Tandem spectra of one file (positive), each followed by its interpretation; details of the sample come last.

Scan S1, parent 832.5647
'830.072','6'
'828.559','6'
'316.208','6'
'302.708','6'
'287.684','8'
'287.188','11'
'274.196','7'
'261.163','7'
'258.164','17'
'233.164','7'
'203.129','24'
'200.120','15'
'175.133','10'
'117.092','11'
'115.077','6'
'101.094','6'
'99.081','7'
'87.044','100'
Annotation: Fragments with one fitting formula: 99.081 C6H11O+, 87.044 C4H7O2+. No formula scored well. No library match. tR 9.2 min.

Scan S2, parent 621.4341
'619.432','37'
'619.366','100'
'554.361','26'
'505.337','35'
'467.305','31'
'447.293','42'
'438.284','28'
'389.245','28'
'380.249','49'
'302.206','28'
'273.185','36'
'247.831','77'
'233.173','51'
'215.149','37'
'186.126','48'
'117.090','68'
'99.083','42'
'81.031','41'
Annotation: Fragments with one fitting formula: 117.090 C6H13O2+. No formula scored well. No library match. tR 9.6 min.

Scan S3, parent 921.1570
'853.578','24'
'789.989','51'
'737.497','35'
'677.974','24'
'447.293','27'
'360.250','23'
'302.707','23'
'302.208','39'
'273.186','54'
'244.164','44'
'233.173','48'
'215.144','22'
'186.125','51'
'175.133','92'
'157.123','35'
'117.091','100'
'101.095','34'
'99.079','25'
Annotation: Fragments with one fitting formula: 117.091 C6H13O2+. No formula scored well. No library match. tR 9.5 min.

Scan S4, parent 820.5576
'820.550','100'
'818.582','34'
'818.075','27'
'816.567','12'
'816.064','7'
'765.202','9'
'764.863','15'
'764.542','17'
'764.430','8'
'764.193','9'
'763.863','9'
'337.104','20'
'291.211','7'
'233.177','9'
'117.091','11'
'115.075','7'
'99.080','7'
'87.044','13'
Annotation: Fragments with one fitting formula: 117.091 C6H13O2+, 115.075 C6H11O2+, 99.080 C6H11O+, 87.044 C4H7O2+. No formula scored well. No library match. tR 9.6 min.

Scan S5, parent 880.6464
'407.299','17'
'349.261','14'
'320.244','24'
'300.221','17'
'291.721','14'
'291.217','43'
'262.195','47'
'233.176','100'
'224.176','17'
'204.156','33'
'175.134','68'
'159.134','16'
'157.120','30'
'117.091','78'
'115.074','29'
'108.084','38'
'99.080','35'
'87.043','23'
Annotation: Fragments with one fitting formula: 117.091 C6H13O2+, 99.080 C6H11O+, 87.043 C4H7O2+. No formula scored well. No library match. tR 9.4 min.

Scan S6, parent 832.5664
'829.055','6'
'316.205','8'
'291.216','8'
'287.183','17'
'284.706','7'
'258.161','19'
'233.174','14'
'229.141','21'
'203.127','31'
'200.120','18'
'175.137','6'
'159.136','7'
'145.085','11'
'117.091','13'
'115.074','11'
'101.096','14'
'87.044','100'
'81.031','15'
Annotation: Fragments with one fitting formula: 117.091 C6H13O2+, 101.096 C6H13O+, 87.044 C4H7O2+. No formula scored well. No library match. tR 9.2 min.

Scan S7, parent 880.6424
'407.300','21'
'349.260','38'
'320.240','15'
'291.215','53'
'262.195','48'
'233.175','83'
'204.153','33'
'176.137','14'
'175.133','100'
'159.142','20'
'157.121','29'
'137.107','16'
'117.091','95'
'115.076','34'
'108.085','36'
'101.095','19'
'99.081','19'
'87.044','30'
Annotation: Fragments with one fitting formula: 137.107 C8H13N2+, 117.091 C6H13O2+, 99.081 C6H11O+, 87.044 C4H7O2+. No formula scored well. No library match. tR 9.4 min.

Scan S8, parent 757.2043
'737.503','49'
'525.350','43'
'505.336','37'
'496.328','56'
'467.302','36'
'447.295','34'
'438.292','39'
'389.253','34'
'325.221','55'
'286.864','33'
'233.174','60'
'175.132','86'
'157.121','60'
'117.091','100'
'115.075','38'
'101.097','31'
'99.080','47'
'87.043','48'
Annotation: Fragments with one fitting formula: 117.091 C6H13O2+, 115.075 C6H11O2+. No formula scored well. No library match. tR 9.3 min.

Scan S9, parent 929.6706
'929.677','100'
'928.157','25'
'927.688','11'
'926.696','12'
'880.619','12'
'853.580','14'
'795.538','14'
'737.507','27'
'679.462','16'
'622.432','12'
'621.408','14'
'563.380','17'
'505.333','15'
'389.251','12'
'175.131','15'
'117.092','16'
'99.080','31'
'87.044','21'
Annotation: Fragments with one fitting formula: 99.080 C6H11O+, 87.044 C4H7O2+. No formula scored well. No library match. tR 9.5 min.

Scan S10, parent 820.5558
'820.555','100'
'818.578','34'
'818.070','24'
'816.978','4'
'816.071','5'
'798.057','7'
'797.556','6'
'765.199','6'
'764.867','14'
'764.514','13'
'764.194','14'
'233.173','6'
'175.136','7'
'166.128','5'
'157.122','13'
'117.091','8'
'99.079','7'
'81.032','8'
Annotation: Fragments with one fitting formula: 157.122 C9H17O2+, 117.091 C6H13O2+. No formula scored well. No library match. tR 9.6 min.

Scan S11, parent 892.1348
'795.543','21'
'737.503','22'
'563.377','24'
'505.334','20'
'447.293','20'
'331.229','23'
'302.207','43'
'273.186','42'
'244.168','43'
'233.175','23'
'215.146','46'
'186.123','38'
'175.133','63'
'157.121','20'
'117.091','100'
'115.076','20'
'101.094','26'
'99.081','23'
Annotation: Fragments with one fitting formula: 117.091 C6H13O2+, 99.081 C6H11O+. No formula scored well. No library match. tR 9.3 min.

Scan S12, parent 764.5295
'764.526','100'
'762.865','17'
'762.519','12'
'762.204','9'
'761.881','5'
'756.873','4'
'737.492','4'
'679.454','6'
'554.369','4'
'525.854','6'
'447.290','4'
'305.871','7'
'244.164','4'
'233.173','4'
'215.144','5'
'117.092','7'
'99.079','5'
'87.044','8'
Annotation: Fragments with one fitting formula: 87.044 C4H7O2+. No formula scored well. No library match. tR 9.2 min.

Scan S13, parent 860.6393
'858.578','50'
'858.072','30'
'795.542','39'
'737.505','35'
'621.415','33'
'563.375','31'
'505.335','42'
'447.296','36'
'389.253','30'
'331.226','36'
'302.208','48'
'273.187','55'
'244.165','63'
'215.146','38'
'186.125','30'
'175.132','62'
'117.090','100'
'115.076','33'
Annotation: No formula scored well. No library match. tR 9.2 min.

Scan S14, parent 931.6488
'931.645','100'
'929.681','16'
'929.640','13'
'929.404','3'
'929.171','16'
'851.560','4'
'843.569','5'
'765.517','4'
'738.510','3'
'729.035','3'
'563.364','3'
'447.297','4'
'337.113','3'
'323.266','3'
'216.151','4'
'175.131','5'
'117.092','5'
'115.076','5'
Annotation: Fragments with one fitting formula: 115.076 C6H11O2+. No formula scored well. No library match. tR 9.5 min.

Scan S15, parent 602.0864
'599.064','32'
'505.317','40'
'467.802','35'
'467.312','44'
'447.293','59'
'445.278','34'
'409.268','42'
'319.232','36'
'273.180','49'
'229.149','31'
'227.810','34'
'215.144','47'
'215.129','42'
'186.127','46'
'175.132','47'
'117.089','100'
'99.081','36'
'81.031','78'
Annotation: Fragments with one fitting formula: 99.081 C6H11O+. No formula scored well. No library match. tR 9.3 min.

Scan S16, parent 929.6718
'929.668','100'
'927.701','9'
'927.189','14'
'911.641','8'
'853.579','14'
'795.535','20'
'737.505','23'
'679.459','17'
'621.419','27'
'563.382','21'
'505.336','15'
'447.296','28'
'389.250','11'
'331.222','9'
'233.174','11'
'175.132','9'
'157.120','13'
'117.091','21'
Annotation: Fragments with one fitting formula: 117.091 C6H13O2+. No formula scored well. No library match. tR 9.6 min.

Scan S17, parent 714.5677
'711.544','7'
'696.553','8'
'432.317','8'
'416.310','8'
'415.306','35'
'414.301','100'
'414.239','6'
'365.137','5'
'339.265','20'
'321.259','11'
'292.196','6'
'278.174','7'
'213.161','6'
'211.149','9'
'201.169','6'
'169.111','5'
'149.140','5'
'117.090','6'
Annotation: Tentative composition C44H76NO6+. A better scan would help confirm this. tR 9.6 min.

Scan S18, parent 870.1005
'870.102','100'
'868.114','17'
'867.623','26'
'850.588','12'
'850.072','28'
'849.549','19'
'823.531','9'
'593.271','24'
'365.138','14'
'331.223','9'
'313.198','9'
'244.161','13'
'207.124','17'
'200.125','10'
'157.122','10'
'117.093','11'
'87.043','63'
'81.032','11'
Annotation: Fragments with one fitting formula: 157.122 C9H17O2+, 87.043 C4H7O2+. No formula scored well. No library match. tR 9.4 min.

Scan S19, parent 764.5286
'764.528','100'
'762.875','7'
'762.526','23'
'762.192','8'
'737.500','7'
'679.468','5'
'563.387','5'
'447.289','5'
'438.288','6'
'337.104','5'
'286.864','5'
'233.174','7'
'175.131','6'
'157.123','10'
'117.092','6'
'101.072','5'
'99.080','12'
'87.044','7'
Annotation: Fragments with one fitting formula: 99.080 C6H11O+, 87.044 C4H7O2+. No formula scored well. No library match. tR 9.2 min.

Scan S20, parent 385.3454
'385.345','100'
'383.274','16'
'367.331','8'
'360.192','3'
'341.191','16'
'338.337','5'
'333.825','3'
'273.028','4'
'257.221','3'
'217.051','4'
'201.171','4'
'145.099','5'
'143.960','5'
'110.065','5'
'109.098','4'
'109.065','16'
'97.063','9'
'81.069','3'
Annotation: Tentative composition C27H45O+. tR 9.4 min.

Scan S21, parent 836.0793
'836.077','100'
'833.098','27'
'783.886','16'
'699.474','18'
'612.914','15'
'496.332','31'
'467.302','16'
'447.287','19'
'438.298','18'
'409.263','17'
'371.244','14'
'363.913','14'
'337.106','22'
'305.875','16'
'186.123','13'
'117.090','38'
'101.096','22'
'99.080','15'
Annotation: Fragments with one fitting formula: 101.096 C6H13O+, 99.080 C6H11O+. No formula scored well. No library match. tR 9.6 min.

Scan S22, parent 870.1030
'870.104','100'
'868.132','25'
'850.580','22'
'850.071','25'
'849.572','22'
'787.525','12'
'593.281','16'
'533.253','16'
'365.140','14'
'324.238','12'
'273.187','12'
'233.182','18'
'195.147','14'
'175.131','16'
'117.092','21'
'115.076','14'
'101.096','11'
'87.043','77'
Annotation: Fragments with one fitting formula: 101.096 C6H13O+, 87.043 C4H7O2+. No formula scored well. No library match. tR 9.4 min.

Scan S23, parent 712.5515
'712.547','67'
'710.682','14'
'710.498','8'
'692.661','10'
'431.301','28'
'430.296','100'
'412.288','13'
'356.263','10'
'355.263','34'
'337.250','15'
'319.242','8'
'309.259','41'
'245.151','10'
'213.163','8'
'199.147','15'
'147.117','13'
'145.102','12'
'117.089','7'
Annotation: Composition C44H74NO6+; not identified further. A better scan would help confirm this. tR 9.3 min.

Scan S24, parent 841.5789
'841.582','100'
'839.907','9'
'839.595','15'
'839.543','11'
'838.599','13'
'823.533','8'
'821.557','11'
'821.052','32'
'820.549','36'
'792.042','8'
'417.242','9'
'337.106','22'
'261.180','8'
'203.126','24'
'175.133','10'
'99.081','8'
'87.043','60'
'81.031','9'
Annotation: Fragments with one fitting formula: 99.081 C6H11O+, 87.043 C4H7O2+. No formula scored well. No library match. tR 9.2 min.

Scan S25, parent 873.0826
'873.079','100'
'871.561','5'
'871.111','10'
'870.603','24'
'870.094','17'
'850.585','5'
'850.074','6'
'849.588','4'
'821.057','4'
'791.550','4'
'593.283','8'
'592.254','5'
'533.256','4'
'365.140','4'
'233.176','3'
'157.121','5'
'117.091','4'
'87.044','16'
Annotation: Fragments with one fitting formula: 117.091 C6H13O2+, 87.044 C4H7O2+. No formula scored well. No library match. tR 9.4 min.

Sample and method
Organism or sample type: Homo sapiens
MS platform: maXis
Preparation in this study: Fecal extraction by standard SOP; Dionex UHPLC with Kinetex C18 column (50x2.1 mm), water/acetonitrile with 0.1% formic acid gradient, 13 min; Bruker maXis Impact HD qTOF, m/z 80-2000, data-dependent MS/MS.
Material: feces
Project: Danone fermentation study
Keywords: fecal, fermentation, fermented foods
MassIVE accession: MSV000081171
